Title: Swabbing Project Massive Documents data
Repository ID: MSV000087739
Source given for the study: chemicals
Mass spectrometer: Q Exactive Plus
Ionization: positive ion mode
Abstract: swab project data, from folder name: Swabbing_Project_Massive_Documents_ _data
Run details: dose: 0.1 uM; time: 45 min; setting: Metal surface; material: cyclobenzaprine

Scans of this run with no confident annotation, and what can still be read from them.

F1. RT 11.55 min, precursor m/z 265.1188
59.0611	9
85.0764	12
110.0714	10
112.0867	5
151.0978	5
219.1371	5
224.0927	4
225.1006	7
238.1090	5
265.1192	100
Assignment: Ion formula probably C13H17N2O4+. A better scan would help confirm this.

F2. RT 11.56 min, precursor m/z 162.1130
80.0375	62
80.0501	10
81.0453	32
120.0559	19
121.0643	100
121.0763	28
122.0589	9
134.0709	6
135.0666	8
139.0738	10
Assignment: Ion formula probably C7H16NO3+. This spectrum alone may not be enough to confirm it. Some main peaks are unassigned, so the spectrum may be mixed.

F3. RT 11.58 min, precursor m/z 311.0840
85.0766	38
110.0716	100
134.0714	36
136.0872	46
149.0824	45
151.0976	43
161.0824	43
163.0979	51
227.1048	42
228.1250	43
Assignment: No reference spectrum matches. No formula scored well. Fragments with one fitting formula: 85.0766 C4H9N2+.

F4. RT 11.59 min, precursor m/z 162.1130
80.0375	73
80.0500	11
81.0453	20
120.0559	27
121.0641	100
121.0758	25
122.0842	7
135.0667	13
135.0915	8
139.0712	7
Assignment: Ion formula probably C7H16NO3+. This spectrum alone may not be enough to confirm it. Some main peaks are unassigned, so the spectrum may be mixed.

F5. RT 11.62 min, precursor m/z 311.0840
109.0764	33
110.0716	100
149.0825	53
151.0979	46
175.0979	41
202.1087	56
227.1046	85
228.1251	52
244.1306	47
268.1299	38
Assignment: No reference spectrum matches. No formula scored well. Fragments with one fitting formula: 109.0764 C6H9N2+.

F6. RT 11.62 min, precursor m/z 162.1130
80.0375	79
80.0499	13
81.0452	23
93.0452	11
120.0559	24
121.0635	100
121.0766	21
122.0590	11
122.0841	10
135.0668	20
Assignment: Ion formula probably C7H16NO3+. This spectrum alone may not be enough to confirm it. Some main peaks are unassigned, so the spectrum may be mixed.

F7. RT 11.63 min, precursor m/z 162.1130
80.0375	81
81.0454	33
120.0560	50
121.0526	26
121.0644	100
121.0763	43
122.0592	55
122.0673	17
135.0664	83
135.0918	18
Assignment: Ion formula probably C7H16NO3+. This spectrum alone may not be enough to confirm it.

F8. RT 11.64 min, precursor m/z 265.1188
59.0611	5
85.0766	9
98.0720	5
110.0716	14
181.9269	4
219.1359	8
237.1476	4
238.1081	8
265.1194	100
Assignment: Likely formula C13H16N2O4 ([M+H]+, ion C13H17N2O4+). A better scan would help confirm this. Confidence 0.76.
